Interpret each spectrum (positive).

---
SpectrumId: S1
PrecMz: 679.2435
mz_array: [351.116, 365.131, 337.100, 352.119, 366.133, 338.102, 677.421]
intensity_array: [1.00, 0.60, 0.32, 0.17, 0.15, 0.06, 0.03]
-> Ion formula probably C38H40NaO10+. Another ion of the same compound would help confirm this. Estimated probability 0.73. tR 380 s.

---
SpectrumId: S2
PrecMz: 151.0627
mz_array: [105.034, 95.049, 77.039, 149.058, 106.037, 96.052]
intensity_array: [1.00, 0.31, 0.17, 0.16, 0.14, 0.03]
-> C6H7N4O+; most likely C6H6N4O as [M+H]+. No structure assigned. This scan alone may not settle the call. Estimated probability 0.79. tR 366 s.

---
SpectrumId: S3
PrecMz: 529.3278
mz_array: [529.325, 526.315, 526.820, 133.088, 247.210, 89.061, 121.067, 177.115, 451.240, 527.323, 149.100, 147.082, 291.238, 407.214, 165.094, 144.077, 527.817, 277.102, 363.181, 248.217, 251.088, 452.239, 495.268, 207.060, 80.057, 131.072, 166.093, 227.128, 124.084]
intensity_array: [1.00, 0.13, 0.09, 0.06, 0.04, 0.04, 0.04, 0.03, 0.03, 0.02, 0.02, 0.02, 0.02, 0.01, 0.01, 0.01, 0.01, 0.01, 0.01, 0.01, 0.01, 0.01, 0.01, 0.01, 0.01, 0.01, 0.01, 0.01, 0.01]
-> Ion formula probably C26H51NaO7P+. Another ion of the same compound would help confirm this. tR 421 s.

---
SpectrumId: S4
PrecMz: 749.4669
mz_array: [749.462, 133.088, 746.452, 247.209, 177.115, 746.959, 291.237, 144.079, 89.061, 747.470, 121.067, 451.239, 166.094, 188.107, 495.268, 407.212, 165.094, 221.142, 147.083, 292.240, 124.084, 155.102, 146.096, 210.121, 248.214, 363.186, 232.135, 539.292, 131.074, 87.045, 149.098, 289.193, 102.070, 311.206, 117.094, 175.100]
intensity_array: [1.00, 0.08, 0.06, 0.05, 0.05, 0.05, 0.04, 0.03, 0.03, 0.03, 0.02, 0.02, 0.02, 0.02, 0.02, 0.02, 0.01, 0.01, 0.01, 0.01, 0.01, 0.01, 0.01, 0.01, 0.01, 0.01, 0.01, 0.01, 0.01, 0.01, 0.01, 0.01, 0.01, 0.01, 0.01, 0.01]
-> Fragments with one fitting formula: 89.061 C4H9O2+, 87.045 C4H7O2+. Possible markers: 89.061 (polyethylene glycol unit). tR 416 s.

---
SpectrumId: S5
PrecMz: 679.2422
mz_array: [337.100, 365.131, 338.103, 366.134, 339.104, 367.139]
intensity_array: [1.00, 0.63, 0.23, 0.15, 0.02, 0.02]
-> Formula candidates: C29H43O18+ (96% of fragment height); C36H39O13+ (96% of fragment height). tR 392 s.

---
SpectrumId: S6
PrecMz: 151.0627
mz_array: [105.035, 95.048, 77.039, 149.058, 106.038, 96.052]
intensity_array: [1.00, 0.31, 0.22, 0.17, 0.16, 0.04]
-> Ion formula C6H7N4O+; adduct and structure open. This scan alone may not settle the call. Much of the strong signal is not assigned to this ion. tR 363 s.

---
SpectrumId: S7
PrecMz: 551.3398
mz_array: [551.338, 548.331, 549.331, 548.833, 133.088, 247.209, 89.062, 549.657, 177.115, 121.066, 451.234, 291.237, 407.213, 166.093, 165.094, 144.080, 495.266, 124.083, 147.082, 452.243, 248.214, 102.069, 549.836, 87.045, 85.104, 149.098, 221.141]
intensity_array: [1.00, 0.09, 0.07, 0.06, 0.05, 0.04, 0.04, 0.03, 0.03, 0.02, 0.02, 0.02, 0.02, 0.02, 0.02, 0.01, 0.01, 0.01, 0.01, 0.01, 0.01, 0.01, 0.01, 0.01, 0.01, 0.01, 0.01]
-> Fragments with one fitting formula: 89.062 C4H9O2+, 87.045 C4H7O2+. Possible markers: 89.062 (polyethylene glycol unit). tR 421 s.

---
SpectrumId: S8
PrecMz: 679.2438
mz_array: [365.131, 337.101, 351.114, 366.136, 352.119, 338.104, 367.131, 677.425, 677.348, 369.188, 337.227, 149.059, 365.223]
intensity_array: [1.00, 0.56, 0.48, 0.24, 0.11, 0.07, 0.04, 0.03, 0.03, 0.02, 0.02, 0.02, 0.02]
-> Ion formula probably C38H40NaO10+. Another ion of the same compound would help confirm this. Estimated probability 0.73. tR 382 s.

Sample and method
Sample origin: Homo sapiens
Instrument: maXis
Preparation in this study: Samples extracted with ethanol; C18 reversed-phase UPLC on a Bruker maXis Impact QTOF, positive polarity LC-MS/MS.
Material: skin swab
Method: C18 RP-UPLC maXis Impact positive mode
Clinical group: healthy late preterm infant
